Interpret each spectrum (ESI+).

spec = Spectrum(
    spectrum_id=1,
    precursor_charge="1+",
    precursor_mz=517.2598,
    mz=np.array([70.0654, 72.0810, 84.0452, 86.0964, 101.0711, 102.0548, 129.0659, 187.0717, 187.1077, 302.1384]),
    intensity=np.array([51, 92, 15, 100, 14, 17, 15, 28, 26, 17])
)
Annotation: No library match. Formula: undetermined. Low-mass fragments fit 102.0548 C4H8NO2+, 101.0711 C4H9N2O+, 86.0964 C5H12N+, 84.0452 C4H6NO+, 72.0810 C4H10N+, 70.0654 C4H8N+. Observed at 93 s.

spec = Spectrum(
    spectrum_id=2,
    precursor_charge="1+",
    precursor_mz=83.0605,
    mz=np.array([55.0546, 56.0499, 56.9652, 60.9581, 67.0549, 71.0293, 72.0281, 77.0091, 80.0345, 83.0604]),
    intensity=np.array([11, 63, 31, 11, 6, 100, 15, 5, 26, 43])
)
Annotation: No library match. Formula: undetermined. Precursor loses HCN to 56.0499. Low-mass fragments fit 56.0499 C3H6N+, 55.0546 C4H7+. Observed at 96 s.

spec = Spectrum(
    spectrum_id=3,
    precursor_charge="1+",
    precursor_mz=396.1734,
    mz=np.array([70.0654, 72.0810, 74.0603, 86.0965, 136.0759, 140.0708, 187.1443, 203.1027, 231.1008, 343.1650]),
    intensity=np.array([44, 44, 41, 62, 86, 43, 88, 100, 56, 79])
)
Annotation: Likely formula C18H25N3O7 ([M+H]+, ion C18H26N3O7+). This scan alone may not settle the call. Observed at 104 s.
Assigned peaks: 70.0654 C4H8N+; 72.0810 C4H10N+; 74.0603 C3H8NO+; 86.0965 C5H12N+; 136.0759 C8H10NO+; 140.0708 C7H10NO2+; 187.1443 C9H19N2O2+; 203.1027 C8H15N2O4+ (loss of C10H11NO3); 231.1008 C14H15O3+ (loss of C4H11N3O4)
Ranked candidates for C18H25N3O7 [M+H]+: Thr-Glu-Phe, CC(O)C(N)C(=O)NC(CCC(=O)O)C(=O)NC(Cc1ccccc1)C(=O)O 0.39; Glu-Thr-Phe, CC(O)C(NC(=O)C(N)CCC(=O)O)C(=O)NC(Cc1ccccc1)C(=O)O 0.04; something else 0.57

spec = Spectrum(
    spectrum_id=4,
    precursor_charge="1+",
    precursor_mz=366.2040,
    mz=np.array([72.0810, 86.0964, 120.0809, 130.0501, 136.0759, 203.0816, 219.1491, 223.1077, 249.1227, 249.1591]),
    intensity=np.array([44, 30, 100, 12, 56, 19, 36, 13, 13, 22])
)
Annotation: Tentatively Val-Phe-Thr, CC(C)C(N)C(=O)NC(Cc1ccccc1)C(=O)NC(C(=O)O)C(C)O or a related isomer (C18H27N3O5, [M+H]+). Observed at 94 s.
Assigned peaks: 72.0810 C4H10N+; 86.0964 C5H12N+; 120.0809 C8H10N+; 130.0501 C5H8NO3+; 136.0759 C8H10NO+; 203.0816 C11H11N2O2+ (loss of C7H17NO3); 219.1491 C13H19N2O+ (loss of C5H9NO4); 223.1077 C11H15N2O3+ (loss of C7H13NO2); 249.1227 C13H17N2O3+ (loss of C5H11NO2); 249.1591 C14H21N2O2+ (loss of C4H7NO3)
Ranked candidates for C18H27N3O5 [M+H]+: Val-Phe-Thr, CC(C)C(N)C(=O)NC(Cc1ccccc1)C(=O)NC(C(=O)O)C(C)O 0.69; something else 0.31

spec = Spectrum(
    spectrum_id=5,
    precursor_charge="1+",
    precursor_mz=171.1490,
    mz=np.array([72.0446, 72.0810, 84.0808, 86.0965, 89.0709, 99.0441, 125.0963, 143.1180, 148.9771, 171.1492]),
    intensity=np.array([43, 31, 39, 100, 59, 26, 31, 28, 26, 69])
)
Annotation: Likely formula C9H18N2O ([M+H]+, ion C9H19N2O+). Observed at 102 s.
Assigned peaks: 72.0446 C3H6NO+ (loss of C6H13N); 72.0810 C4H10N+ (loss of C5H9NO); 84.0808 C5H10N+ (loss of C4H9NO); 86.0965 C5H12N+ (loss of C4H7NO); 89.0709 C3H9N2O+ (loss of C6H10); 125.0963 C8H13O+ (loss of CH6N2); 143.1180 C7H15N2O+ (loss of C2H4); 171.1492 C9H19N2O+ precursor

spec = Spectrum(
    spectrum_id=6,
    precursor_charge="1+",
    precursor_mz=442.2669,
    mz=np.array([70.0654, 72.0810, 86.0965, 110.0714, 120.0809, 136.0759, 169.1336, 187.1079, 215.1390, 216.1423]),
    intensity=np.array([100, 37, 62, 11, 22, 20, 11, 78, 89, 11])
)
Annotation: Best ion formula, uncertain: C20H36N5O6+. Another ion of the same compound would help confirm this. Observed at 104 s.
Assigned peaks: 70.0654 C4H8N+; 72.0810 C4H10N+; 86.0965 C5H12N+; 110.0714 C5H8N3+; 120.0809 C8H10N+; 136.0759 C8H10NO+; 169.1336 C9H17N2O+; 187.1079 C8H15N2O3+; 215.1390 C10H19N2O3+

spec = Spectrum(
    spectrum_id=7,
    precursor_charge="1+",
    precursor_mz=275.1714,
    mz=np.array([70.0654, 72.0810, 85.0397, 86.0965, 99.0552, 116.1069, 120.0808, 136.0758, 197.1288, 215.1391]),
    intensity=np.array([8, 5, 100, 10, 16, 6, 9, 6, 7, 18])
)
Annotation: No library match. Formula candidates: C11H23N4O4+ 0.22. Low-mass fragments fit 120.0808 C8H10N+, 99.0552 C4H7N2O+, 86.0965 C5H12N+, 85.0397 C3H5N2O+, 72.0810 C4H10N+, 70.0654 C4H8N+. Observed at 94 s.

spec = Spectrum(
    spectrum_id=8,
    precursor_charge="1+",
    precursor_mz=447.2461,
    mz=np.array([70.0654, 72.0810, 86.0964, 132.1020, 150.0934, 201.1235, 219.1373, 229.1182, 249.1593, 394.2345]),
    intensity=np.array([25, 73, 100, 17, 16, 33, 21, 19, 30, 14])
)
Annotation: Best ion formula, uncertain: C19H35N4O8+. This scan alone may not settle the call. Observed at 107 s.
Assigned peaks: 70.0654 C4H8N+; 72.0810 C4H10N+; 86.0964 C5H12N+; 132.1020 C6H14NO2+; 201.1235 C9H17N2O3+; 219.1373 C14H19O2+; 229.1182 C10H17N2O4+; 249.1593 C14H21N2O2+ (loss of C5H14N2O6)

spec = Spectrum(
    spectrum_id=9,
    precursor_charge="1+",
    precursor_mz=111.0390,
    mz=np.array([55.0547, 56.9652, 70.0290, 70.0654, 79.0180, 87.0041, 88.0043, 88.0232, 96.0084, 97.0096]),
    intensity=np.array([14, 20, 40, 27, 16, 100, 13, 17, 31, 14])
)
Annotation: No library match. Formula: undetermined. Observed at 95 s.

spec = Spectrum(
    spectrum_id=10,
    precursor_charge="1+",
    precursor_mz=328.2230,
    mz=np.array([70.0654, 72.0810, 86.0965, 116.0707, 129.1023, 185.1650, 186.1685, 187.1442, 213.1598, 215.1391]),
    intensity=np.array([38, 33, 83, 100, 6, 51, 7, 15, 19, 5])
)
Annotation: Tentatively Leu-Val-Pro, CC(C)CC(N)C(=O)NC(C(=O)N1CCCC1C(=O)O)C(C)C or a related isomer (C16H29N3O4, [M+H]+). Likely class: Carboxylic acids and derivatives. Observed at 102 s.
Assigned peaks: 70.0654 C4H8N+; 72.0810 C4H10N+; 86.0965 C5H12N+; 116.0707 C5H10NO2+; 129.1023 C6H13N2O+ (loss of C10H17NO3); 185.1650 C10H21N2O+ (loss of C6H9NO3); 187.1442 C9H19N2O2+ (loss of C7H11NO2); 213.1598 C11H21N2O2+ (loss of C5H9NO2); 215.1391 C10H19N2O3+ (loss of C6H11NO)
Ranked candidates for C16H29N3O4 [M+H]+: Ile-Val-Pro, CCC(C)C(N)C(=O)NC(C(=O)N1CCCC1C(=O)O)C(C)C 0.10; Val-Ile-Pro, CCC(C)C(NC(=O)C(N)C(C)C)C(=O)N1CCCC1C(=O)O 0.08; Leu-Val-Pro, CC(C)CC(N)C(=O)NC(C(=O)N1CCCC1C(=O)O)C(C)C 0.06; Val-Leu-Pro, CC(C)CC(NC(=O)C(N)C(C)C)C(=O)N1CCCC1C(=O)O 0.04; something else 0.72

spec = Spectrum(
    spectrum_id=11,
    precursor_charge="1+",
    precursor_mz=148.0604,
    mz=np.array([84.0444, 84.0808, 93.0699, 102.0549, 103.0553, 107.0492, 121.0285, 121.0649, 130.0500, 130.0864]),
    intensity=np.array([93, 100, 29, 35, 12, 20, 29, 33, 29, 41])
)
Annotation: Best structure, with high confidence: glutamic acid, NC(CCC(=O)O)C(=O)O (C5H9NO4, [M+H]+). Observed at 99 s.

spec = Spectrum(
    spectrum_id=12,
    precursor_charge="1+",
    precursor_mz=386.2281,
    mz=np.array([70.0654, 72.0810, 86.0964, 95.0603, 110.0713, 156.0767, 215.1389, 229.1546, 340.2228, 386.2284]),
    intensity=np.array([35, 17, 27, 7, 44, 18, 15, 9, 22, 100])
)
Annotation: Likely formula C18H31N3O6 ([M+H]+, ion C18H32N3O6+). Observed at 101 s.
Assigned peaks: 70.0654 C4H8N+; 72.0810 C4H10N+; 86.0964 C5H12N+; 95.0603 C5H7N2+; 110.0713 C5H8N3+; 156.0767 C6H10N3O2+; 215.1389 C10H19N2O3+ (loss of C8H13NO3); 229.1546 C11H21N2O3+ (loss of C7H11NO3); 340.2228 C17H30N3O4+ (loss of CH2O2); 386.2284 C18H32N3O6+ precursor

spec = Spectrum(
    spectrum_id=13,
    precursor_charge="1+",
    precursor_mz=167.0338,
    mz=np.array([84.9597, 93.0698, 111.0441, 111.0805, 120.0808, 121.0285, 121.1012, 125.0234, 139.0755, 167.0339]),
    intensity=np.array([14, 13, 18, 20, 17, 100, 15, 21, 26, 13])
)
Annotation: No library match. Formula candidates: C8H7O4+ 0.88. If C8H7O4+: assigned ions: 125.0234 C6H5O3+, 121.0285 C7H5O2+, 111.0441 C6H7O2+. Precursor loses C2H2O to 125.0234, CH2O2 to 121.0285. Observed at 100 s.

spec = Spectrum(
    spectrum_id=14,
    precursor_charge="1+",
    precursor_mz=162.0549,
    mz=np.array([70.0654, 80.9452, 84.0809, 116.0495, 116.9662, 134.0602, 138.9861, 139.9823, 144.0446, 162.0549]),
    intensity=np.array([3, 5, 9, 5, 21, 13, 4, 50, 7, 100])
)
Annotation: Composition C9H8NO2+; not identified further. This scan alone may not settle the call. Observed at 98 s.

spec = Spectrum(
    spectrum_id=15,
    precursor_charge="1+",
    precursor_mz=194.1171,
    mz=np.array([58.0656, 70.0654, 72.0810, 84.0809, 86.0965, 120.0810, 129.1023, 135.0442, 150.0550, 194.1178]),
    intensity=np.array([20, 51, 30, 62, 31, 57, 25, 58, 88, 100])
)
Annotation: Likely formula C11H15NO2 ([M+H]+, ion C11H16NO2+). Observed at 106 s.
Assigned peaks: 58.0656 C3H8N+ (loss of C8H8O2); 70.0654 C4H8N+ (loss of C7H8O2); 72.0810 C4H10N+ (loss of C7H6O2); 84.0809 C5H10N+ (loss of C6H6O2); 86.0965 C5H12N+ (loss of C6H4O2); 120.0810 C8H10N+ (loss of C3H6O2); 135.0442 C8H7O2+ (loss of C3H9N); 150.0550 C8H8NO2+ (loss of C3H8); 194.1178 C11H16NO2+ precursor

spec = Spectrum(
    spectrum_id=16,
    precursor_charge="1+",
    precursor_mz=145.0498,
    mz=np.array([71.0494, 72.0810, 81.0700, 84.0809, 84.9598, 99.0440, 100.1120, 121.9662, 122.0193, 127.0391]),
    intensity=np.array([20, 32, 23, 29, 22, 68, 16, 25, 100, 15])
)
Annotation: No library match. Formula: undetermined. Precursor loses H2O to 127.0391, CH2O2 to 99.0440, C2H2O3 to 71.0494. Observed at 94 s.

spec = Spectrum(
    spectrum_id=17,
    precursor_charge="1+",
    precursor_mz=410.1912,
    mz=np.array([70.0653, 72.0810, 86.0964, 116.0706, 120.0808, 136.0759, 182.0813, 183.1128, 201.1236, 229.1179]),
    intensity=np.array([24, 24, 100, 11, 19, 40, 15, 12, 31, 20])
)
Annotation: Tentatively Ile-Asp-Tyr, CCC(C)C(N)C(=O)NC(CC(=O)O)C(=O)NC(Cc1ccc(O)cc1)C(=O)O or a related isomer (C19H27N3O7, [M+H]+). Observed at 111 s.
Assigned peaks: 70.0653 C4H8N+; 72.0810 C4H10N+; 86.0964 C5H12N+; 116.0706 C5H10NO2+; 120.0808 C8H10N+; 136.0759 C8H10NO+; 182.0813 C9H12NO3+; 183.1128 C9H15N2O2+; 201.1236 C9H17N2O3+; 229.1179 C10H17N2O4+ (loss of C9H11NO3)
Ranked candidates for C19H27N3O7 [M+H]+: Ile-Asp-Tyr, CCC(C)C(N)C(=O)NC(CC(=O)O)C(=O)NC(Cc1ccc(O)cc1)C(=O)O 0.37; Leu-Asp-Tyr, CC(C)CC(N)C(=O)NC(CC(=O)O)C(=O)NC(Cc1ccc(O)cc1)C(=O)O 0.08; something else 0.55

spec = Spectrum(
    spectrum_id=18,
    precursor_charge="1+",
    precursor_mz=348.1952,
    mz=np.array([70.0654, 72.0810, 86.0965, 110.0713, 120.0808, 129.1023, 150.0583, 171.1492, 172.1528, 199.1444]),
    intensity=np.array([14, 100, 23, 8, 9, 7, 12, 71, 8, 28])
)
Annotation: Tentatively Val-Val-Met, CSCCC(NC(=O)C(NC(=O)C(N)C(C)C)C(C)C)C(=O)O or a related isomer (C15H29N3O4S, [M+H]+). Observed at 100 s.
Assigned peaks: 70.0654 C4H8N+; 72.0810 C4H10N+; 86.0965 C5H12N+; 110.0713 C5H8N3+; 120.0808 C8H10N+; 129.1023 C6H13N2O+; 150.0583 C5H12NO2S+ (loss of C10H18N2O2); 171.1492 C9H19N2O+ (loss of C6H11NO3S); 199.1444 C10H19N2O2+ (loss of C5H11NO2S)
Ranked candidates for C15H29N3O4S [M+H]+: Val-Val-Met, CSCCC(NC(=O)C(NC(=O)C(N)C(C)C)C(C)C)C(=O)O 0.55; something else 0.45

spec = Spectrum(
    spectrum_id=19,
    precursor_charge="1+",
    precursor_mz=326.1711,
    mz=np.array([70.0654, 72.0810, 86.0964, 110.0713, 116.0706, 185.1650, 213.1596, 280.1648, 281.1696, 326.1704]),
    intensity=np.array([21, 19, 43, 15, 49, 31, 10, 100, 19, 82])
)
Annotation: Likely formula C15H23N3O5 ([M+H]+, ion C15H24N3O5+). Observed at 103 s.
Assigned peaks: 70.0654 C4H8N+; 72.0810 C4H10N+; 86.0964 C5H12N+; 110.0713 C5H8N3+; 116.0706 C5H10NO2+; 185.1650 C10H21N2O+ (loss of C5H3NO4); 213.1596 C11H21N2O2+ (loss of C4H3NO3); 280.1648 C14H22N3O3+ (loss of CH2O2); 326.1704 C15H24N3O5+ precursor

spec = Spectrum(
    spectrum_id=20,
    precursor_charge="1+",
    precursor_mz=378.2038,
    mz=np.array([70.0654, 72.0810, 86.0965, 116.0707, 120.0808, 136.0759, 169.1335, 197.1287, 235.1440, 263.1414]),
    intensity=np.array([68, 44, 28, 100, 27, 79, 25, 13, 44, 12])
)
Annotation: Tentatively Val-Tyr-Pro, CC(C)C(N)C(=O)NC(Cc1ccc(O)cc1)C(=O)N1CCCC1C(=O)O or a related isomer (C19H27N3O5, [M+H]+). Likely class: Carboxylic acids and derivatives. Observed at 97 s.
Assigned peaks: 70.0654 C4H8N+; 72.0810 C4H10N+; 86.0965 C5H12N+; 116.0707 C5H10NO2+; 120.0808 C8H10N+; 136.0759 C8H10NO+; 169.1335 C9H17N2O+; 197.1287 C10H17N2O2+ (loss of C9H11NO3); 235.1440 C13H19N2O2+ (loss of C6H9NO3)
Ranked candidates for C19H27N3O5 [M+H]+: Val-Tyr-Pro, CC(C)C(N)C(=O)NC(Cc1ccc(O)cc1)C(=O)N1CCCC1C(=O)O 0.25; Tyr-Val-Pro, CC(C)C(NC(=O)C(N)Cc1ccc(O)cc1)C(=O)N1CCCC1C(=O)O 0.21; something else 0.54

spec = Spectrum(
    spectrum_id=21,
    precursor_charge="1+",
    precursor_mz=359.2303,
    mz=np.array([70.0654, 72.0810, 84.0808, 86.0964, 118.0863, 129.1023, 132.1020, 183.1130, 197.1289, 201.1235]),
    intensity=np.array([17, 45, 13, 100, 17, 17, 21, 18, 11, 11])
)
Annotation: Tentatively Gln-Val-Leu, CC(C)CC(NC(=O)C(NC(=O)C(N)CCC(N)=O)C(C)C)C(=O)O or a related isomer (C16H30N4O5, [M+H]+). Observed at 110 s.
Assigned peaks: 70.0654 C4H8N+; 72.0810 C4H10N+; 84.0808 C5H10N+; 86.0964 C5H12N+; 118.0863 C5H12NO2+; 129.1023 C6H13N2O+; 132.1020 C6H14NO2+; 183.1130 C9H15N2O2+ (loss of C7H16N2O3); 197.1289 C10H17N2O2+ (loss of C6H14N2O3); 201.1235 C9H17N2O3+ (loss of C7H14N2O2)
Ranked candidates for C16H30N4O5 [M+H]+: Gln-Val-Leu, CC(C)CC(NC(=O)C(NC(=O)C(N)CCC(N)=O)C(C)C)C(=O)O 0.33; Gln-Val-Ile, CCC(C)C(NC(=O)C(NC(=O)C(N)CCC(N)=O)C(C)C)C(=O)O 0.12; something else 0.55

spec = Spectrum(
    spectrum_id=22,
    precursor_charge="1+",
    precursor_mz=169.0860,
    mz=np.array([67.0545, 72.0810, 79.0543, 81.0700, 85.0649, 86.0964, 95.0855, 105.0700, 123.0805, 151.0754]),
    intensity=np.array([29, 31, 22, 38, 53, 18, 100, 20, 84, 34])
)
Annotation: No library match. Formula: undetermined. Precursor loses H2O to 151.0754, CH2O2 to 123.0805, CH2O2 + H2O to 105.0700, C2H2O3 to 95.0855. Low-mass fragments fit 105.0700 C8H9+, 95.0855 C7H11+, 81.0700 C6H9+, 79.0543 C6H7+, 67.0545 C5H7+. Observed at 111 s.

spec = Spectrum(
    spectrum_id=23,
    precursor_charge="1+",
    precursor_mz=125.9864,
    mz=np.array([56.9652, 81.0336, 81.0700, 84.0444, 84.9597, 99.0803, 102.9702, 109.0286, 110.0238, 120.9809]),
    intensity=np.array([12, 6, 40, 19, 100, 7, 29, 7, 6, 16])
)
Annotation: Reads as calcium adduct ion (CaC3H4NO2+). Observed at 94 s.

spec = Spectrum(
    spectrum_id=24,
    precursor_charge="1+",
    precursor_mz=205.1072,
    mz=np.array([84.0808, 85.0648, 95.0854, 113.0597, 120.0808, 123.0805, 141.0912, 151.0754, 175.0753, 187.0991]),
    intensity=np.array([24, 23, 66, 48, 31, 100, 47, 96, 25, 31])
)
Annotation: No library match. Formula: undetermined. Precursor loses 3 H2O to 151.0754, CH2O2 + H2O to 141.0912. Low-mass fragments fit 120.0808 C8H10N+, 95.0854 C7H11+, 84.0808 C5H10N+. Observed at 111 s.

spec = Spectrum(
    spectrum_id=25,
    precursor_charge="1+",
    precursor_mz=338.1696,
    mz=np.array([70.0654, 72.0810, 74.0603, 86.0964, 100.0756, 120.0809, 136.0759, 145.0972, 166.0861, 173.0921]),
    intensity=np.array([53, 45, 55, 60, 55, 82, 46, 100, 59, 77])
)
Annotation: Tentatively Ala-Thr-Phe, CC(N)C(=O)NC(C(=O)NC(Cc1ccccc1)C(=O)O)C(C)O or a related isomer (C16H23N3O5, [M+H]+). Observed at 96 s.
Assigned peaks: 70.0654 C4H8N+; 72.0810 C4H10N+; 74.0603 C3H8NO+; 86.0964 C5H12N+; 100.0756 C5H10NO+; 120.0809 C8H10N+; 136.0759 C8H10NO+; 145.0972 C6H13N2O2+ (loss of C10H11NO3); 166.0861 C9H12NO2+ (loss of C7H12N2O3); 173.0921 C7H13N2O3+ (loss of C9H11NO2)
Ranked candidates for C16H23N3O5 [M+H]+: Ala-Thr-Phe, CC(N)C(=O)NC(C(=O)NC(Cc1ccccc1)C(=O)O)C(C)O 0.11; Thr-Ala-Phe, CC(NC(=O)C(N)C(C)O)C(=O)NC(Cc1ccccc1)C(=O)O 0.04; something else 0.85

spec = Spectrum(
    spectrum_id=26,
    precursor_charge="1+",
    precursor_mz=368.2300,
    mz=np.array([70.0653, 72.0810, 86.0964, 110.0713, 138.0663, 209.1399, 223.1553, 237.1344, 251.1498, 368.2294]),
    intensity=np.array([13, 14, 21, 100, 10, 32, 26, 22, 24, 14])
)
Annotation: Likely formula C17H29N5O4 ([M+H]+, ion C17H30N5O4+). Observed at 108 s.
Assigned peaks: 70.0653 C4H8N+; 72.0810 C4H10N+; 86.0964 C5H12N+; 110.0713 C5H8N3+; 138.0663 C6H8N3O+; 209.1399 C10H17N4O+ (loss of C7H13NO3); 223.1553 C11H19N4O+ (loss of C6H11NO3); 237.1344 C11H17N4O2+ (loss of C6H13NO2); 251.1498 C12H19N4O2+ (loss of C5H11NO2); 368.2294 C17H30N5O4+ precursor
Ranked candidates for C17H29N5O4 [M+H]+: CC(C)CC(NC(=O)C(NC(=O)C(N)Cc1cnc[nH]1)C(C)C)C(=O)O 0.12; CCC(C)C(NC(=O)C(NC(=O)C(N)Cc1cnc[nH]1)C(C)C)C(=O)O 0.09; something else 0.79

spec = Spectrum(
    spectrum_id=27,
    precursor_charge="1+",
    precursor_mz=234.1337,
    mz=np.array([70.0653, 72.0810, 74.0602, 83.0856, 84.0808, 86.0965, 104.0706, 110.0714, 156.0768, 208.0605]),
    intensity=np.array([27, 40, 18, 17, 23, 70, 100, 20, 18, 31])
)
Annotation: Tentatively Methyl pantothenate, COC(=O)CCNC(=O)C(O)C(C)(C)CO (C10H19NO5, [M+H]+). Observed at 97 s.
Assigned peaks: 70.0653 C4H8N+ (loss of C6H12O5); 72.0810 C4H10N+ (loss of C6H10O5); 74.0602 C3H8NO+ (loss of C7H12O4); 83.0856 C6H11+ (loss of C4H9NO5); 84.0808 C5H10N+ (loss of C5H10O5); 86.0965 C5H12N+ (loss of C5H8O5); 104.0706 C4H10NO2+ (loss of C6H10O3)
Ranked candidates for C10H19NO5 [M+H]+: Methyl pantothenate, COC(=O)CCNC(=O)C(O)C(C)(C)CO 0.53; CC(CC(=O)O)NC(=O)C(O)C(C)(C)CO 0.03; something else 0.44

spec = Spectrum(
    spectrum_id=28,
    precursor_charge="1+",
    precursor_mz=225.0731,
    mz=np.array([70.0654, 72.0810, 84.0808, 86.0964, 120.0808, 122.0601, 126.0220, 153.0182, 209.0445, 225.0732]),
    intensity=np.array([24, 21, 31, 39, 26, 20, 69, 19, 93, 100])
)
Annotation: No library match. Formula: undetermined. Low-mass fragments fit 120.0808 C8H10N+, 72.0810 C4H10N+, 70.0654 C4H8N+. Observed at 101 s.

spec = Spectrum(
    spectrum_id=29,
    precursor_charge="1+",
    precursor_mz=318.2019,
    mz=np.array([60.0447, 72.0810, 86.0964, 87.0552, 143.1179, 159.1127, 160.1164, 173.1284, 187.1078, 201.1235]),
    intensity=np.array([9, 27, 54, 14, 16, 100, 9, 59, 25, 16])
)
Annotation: Tentatively Ser-Val-Leu, CC(C)CC(NC(=O)C(NC(=O)C(N)CO)C(C)C)C(=O)O or a related isomer (C14H27N3O5, [M+H]+). Observed at 112 s.
Assigned peaks: 60.0447 C2H6NO+; 72.0810 C4H10N+; 86.0964 C5H12N+; 87.0552 C3H7N2O+; 143.1179 C7H15N2O+ (loss of C7H13NO4); 159.1127 C7H15N2O2+ (loss of C7H13NO3); 173.1284 C8H17N2O2+ (loss of C6H11NO3); 187.1078 C8H15N2O3+ (loss of C6H13NO2); 201.1235 C9H17N2O3+ (loss of C5H11NO2)
Ranked candidates for C14H27N3O5 [M+H]+: Ser-Val-Ile, CCC(C)C(NC(=O)C(NC(=O)C(N)CO)C(C)C)C(=O)O 0.20; Ser-Val-Leu, CC(C)CC(NC(=O)C(NC(=O)C(N)CO)C(C)C)C(=O)O 0.15; Ser-Leu-Val, CC(C)CC(NC(=O)C(N)CO)C(=O)NC(C(=O)O)C(C)C 0.07; something else 0.58

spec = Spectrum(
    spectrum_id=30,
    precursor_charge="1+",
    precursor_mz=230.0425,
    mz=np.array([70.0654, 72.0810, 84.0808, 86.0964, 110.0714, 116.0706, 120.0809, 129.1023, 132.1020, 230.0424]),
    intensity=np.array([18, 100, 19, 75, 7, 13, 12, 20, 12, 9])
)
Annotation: Best ion formula, uncertain: C10H9NNaO4+. Another ion of the same compound would help confirm this. Some main peaks are unassigned, so the spectrum may be mixed. Observed at 104 s.

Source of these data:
Organism: Mus musculus
Acquired on: Q-Exactive
Preparation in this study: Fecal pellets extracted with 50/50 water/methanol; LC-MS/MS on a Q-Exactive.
Cage: 2
Time: collection 15
Material: feces
Setting: In chamber
Medium: high-fat diet
Extract: 50/50 water/methanol
Treatment: intermittent hypoxia (IHH)
Latitude and longitude as deposited: 32.84 N, 117.26 W
Dose: 8 weeks
Genotype: LDLR knockout
Study: Mouse Fecal Metabolites
Repository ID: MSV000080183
